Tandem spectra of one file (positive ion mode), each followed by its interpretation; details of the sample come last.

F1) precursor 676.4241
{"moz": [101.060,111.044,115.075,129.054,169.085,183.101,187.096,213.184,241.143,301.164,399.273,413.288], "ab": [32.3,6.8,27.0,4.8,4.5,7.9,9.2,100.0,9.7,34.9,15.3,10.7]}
Formula candidates: C34H62NO12+, score 0.74. The first would be C34H58O12 as [M+NH4]+. Assuming C34H62NO12+: fragments: 413.288 C23H41O6+, 399.273 C22H39O6+, 301.164 C15H25O6+, 241.143 C13H21O4+, 213.184 C13H25O2+, 187.096 C9H15O4+, 183.101 C10H15O3+, 169.085 C9H13O3+, 129.054 C6H9O3+, 115.075 C6H11O2+, 111.044 C6H7O2+, 101.060 C5H9O2+. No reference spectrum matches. tR 20.9 min.

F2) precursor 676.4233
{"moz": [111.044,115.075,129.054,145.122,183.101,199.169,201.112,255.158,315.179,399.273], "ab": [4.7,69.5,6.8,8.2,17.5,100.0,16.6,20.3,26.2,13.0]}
Formula candidates: C34H62NO12+, score 0.68. The first would be C34H58O12 as [M+NH4]+. Assuming C34H62NO12+: assigned ions: 399.273 C22H39O6+, 315.179 C16H27O6+, 255.158 C14H23O4+, 201.112 C10H17O4+, 199.169 C12H23O2+, 183.101 C10H15O3+, 145.122 C8H17O2+, 129.054 C6H9O3+, 115.075 C6H11O2+, 111.044 C6H7O2+. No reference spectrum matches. tR 19.5 min.

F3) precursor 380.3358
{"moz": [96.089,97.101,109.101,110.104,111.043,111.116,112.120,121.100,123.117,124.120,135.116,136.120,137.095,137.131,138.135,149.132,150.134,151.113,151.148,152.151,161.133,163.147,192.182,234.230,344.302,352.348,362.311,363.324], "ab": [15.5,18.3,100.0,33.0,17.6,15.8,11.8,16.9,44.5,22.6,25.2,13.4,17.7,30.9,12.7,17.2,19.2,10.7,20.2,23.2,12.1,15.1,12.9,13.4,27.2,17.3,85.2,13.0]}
Fragments with one fitting formula: 163.147 C12H19+, 151.148 C11H19+, 149.132 C11H17+, 135.116 C10H15+, 123.117 C9H15+, 121.100 C9H13+, 111.116 C8H15+, 109.101 C8H13+, 97.101 C7H13+. No formula scored well. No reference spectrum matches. tR 19.5 min.

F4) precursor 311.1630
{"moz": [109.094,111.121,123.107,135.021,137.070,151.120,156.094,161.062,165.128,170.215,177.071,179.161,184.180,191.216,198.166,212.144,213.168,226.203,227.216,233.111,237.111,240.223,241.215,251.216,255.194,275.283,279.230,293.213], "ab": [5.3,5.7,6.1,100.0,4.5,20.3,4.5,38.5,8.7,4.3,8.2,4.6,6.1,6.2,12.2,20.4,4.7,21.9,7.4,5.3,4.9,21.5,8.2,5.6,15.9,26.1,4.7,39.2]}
Composition C20H23O3+; not identified further. This scan alone may not settle the call. Much of the strong signal is not assigned to this ion. tR 19.6 min.

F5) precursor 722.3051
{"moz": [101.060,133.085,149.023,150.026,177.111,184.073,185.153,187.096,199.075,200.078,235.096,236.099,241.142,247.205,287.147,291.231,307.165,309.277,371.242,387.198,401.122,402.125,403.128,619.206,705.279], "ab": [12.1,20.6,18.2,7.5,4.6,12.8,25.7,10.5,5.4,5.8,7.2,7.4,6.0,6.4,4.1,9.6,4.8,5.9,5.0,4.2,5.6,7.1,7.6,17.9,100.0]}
Neutral losses: NH3 to 705.279. Fragments with one fitting formula: 133.085 C6H13O3+, 101.060 C5H9O2+. Commonly read as 133.085 (polyethylene glycol unit), though other structures fit. Formula candidates: C41H44N3O9+, score 0.36. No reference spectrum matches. tR 21.3 min.

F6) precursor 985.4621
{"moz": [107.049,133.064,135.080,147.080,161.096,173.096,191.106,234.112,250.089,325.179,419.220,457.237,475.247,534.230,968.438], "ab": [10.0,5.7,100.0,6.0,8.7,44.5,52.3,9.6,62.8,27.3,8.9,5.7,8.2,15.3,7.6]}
Fragments with one fitting formula: 135.080 C9H11O+, 107.049 C7H7O+. No formula scored well. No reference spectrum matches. tR 19.9 min.

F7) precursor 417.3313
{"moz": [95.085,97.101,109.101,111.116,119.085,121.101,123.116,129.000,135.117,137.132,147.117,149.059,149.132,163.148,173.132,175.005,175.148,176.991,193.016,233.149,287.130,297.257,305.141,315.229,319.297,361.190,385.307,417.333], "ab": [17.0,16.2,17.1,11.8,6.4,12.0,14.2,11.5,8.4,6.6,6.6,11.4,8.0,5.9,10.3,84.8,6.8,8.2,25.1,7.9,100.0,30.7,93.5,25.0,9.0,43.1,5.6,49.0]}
Fragments with one fitting formula: 173.132 C13H17+, 163.148 C12H19+, 149.132 C11H17+, 147.117 C11H15+, 137.132 C10H17+, 135.117 C10H15+, 123.116 C9H15+, 121.101 C9H13+, 119.085 C9H11+, 111.116 C8H15+, 109.101 C8H13+, 97.101 C7H13+, 95.085 C7H11+. No formula scored well. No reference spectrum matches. tR 21.8 min.

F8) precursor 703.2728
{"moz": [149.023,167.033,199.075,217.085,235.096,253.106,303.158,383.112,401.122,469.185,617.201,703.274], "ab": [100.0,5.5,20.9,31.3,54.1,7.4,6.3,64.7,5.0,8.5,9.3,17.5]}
Formula candidates: C39H43O12+, score 0.66. The first would be C39H42O12 as [M+H]+. Assuming C39H43O12+: fragments: 617.201 C34H33O11+, 469.185 C26H29O8+, 401.122 C21H21O8+, 383.112 C21H19O7+, 303.158 C18H23O4+, 253.106 C13H17O5+, 235.096 C13H15O4+, 217.085 C13H13O3+, 199.075 C13H11O2+, 167.033 C8H7O4+, 149.023 C8H5O3+. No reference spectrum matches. tR 19.8 min.

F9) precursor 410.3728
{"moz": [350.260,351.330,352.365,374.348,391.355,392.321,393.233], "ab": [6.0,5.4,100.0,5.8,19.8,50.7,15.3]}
Ion formula probably C24H48N3O2+. This scan alone may not settle the call. Much of the strong signal is not assigned to this ion. tR 20.9 min.

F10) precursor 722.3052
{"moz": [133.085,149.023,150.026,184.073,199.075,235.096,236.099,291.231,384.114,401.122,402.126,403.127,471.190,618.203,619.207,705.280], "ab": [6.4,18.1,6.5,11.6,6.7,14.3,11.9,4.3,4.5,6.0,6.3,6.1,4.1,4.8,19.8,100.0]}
Neutral losses: NH3 to 705.280. Fragments with one fitting formula: 133.085 C6H13O3+. Formula candidates: C41H44N3O9+, score 0.24. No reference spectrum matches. tR 19.3 min.

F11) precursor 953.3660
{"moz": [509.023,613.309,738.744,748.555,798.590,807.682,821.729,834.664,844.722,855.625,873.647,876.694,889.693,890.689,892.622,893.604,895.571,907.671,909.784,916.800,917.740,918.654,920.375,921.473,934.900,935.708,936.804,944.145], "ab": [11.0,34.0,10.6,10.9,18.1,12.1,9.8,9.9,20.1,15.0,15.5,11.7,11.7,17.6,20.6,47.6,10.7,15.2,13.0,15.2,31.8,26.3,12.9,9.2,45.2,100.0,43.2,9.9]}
Ion formula probably C51H57N2O16+. This ion alone may not settle the call. Much of the strong signal is not assigned to this ion. tR 21.4 min.

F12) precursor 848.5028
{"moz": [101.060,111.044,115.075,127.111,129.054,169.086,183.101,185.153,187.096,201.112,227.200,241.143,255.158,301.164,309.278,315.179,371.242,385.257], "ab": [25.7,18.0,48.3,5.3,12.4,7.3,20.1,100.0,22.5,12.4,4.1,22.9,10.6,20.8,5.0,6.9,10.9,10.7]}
Fragments with one fitting formula: 129.054 C6H9O3+, 127.111 C8H15O+, 115.075 C6H11O2+, 111.044 C6H7O2+, 101.060 C5H9O2+. No formula scored well. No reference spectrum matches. tR 19.1 min.

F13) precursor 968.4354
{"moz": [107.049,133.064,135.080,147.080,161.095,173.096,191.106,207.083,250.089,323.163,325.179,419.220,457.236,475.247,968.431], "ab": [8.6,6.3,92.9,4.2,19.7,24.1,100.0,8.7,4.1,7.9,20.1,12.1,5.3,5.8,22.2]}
Fragments with one fitting formula: 135.080 C9H11O+, 107.049 C7H7O+. No formula scored well. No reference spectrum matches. tR 19.7 min.

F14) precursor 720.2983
{"moz": [149.023,199.075,217.085,235.096,303.158,383.112,401.122,433.163,469.185,617.200,703.274], "ab": [71.1,30.1,17.6,59.5,7.5,24.6,48.3,5.1,17.8,34.0,100.0], "label": ["C8H5O3+","C13H11O2+","C13H13O3+","C13H15O4+","C18H23O4+","C21H19O7+","C21H21O8+","C26H25O6+","C26H29O8+","C34H33O11+","C39H43O12+"]}
Ion formula probably C39H46NO12+. tR 19.2 min.

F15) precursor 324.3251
{"moz": [95.085,97.065,97.101,100.076,107.085,109.101,111.080,111.117,114.091,121.101,123.117,125.096,125.132,128.107,135.117,139.111,142.122,149.132,153.127,156.138,163.148,170.154,177.163,219.103,282.315,289.288,307.299,324.325], "ab": [11.5,4.4,16.4,6.9,4.3,10.3,6.0,11.8,11.0,8.8,7.3,5.5,4.6,9.6,12.0,5.0,6.1,9.6,4.0,4.7,7.0,4.2,4.6,4.9,9.9,21.7,18.6,100.0], "label": ["C7H11+","C6H9O+","C7H13+","C5H10NO+","C8H11+","C8H13+","C7H11O+","C8H15+","C6H12NO+","C9H13+","C9H15+","C8H13O+","C9H17+","C7H14NO+","C10H15+","C9H15O+","C8H16NO+","C11H17+","C10H17O+","C9H18NO+","C12H19+","C10H20NO+","C13H21+","","C19H40N+","C21H37+","C21H39O+","C21H42NO+ (precursor)"]}
Likely formula C21H41NO ([M+H]+, ion C21H42NO+). Likely class: Fatty Acyls. tR 20.2 min.

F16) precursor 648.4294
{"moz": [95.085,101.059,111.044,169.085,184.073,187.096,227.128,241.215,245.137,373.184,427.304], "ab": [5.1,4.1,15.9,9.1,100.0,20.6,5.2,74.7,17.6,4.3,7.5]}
Fragments with one fitting formula: 111.044 C6H7O2+, 95.085 C7H11+. No formula scored well. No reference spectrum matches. tR 21.6 min.

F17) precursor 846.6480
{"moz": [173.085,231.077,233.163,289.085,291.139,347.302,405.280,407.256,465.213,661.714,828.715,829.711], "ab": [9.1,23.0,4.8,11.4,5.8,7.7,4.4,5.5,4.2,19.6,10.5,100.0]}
Ion formula probably C43H92NO14+. This scan alone may not settle the call. Much of the strong signal is not assigned to this ion. tR 21.2 min.

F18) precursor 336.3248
{"moz": [95.085,97.101,100.076,107.085,109.101,111.080,111.117,114.091,119.085,121.101,123.117,128.107,133.101,135.116,137.132,142.122,147.116,149.132,151.148,156.138,161.132,163.148,175.148,189.163,205.195,301.288,319.299,336.324], "ab": [59.3,37.8,13.3,13.9,52.9,11.2,20.6,22.9,12.5,28.7,36.5,18.3,20.3,28.8,19.6,12.8,21.0,19.7,12.2,10.5,18.3,13.1,15.8,10.9,9.8,76.9,100.0,58.9], "label": ["C7H11+","C7H13+","C5H10NO+","C8H11+","C8H13+","C7H11O+","C8H15+","C6H12NO+","C9H11+","C9H13+","C9H15+","C7H14NO+","C10H13+","C10H15+","C10H17+","C8H16NO+","C11H15+","C11H17+","C11H19+","C9H18NO+","C12H17+","C12H19+","C13H19+","","C15H25+","C22H37+","C22H39O+","C22H42NO+ (precursor)"]}
A weak lead: FA 22:2 amide, C22H41NO, [M+H]+. tR 19.4 min.

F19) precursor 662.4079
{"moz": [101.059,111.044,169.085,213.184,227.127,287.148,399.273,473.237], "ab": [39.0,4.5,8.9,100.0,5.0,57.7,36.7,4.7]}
Formula candidates: C33H60NO12+, score 0.71. The first would be C33H56O12 as [M+NH4]+. Assuming C33H60NO12+: peaks explained: 473.237 C23H37O10+, 399.273 C22H39O6+, 287.148 C14H23O6+, 227.127 C12H19O4+, 213.184 C13H25O2+, 169.085 C9H13O3+, 111.044 C6H7O2+, 101.059 C5H9O2+. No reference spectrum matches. tR 20.0 min.

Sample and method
Organism or sample type: Homo sapiens
Instrument: LTQ Orbitrap Velos
Treatment: icMERS-CoV infection
Time: 0 h
Method: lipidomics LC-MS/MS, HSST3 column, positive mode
Material: primary lung fibroblasts
Project: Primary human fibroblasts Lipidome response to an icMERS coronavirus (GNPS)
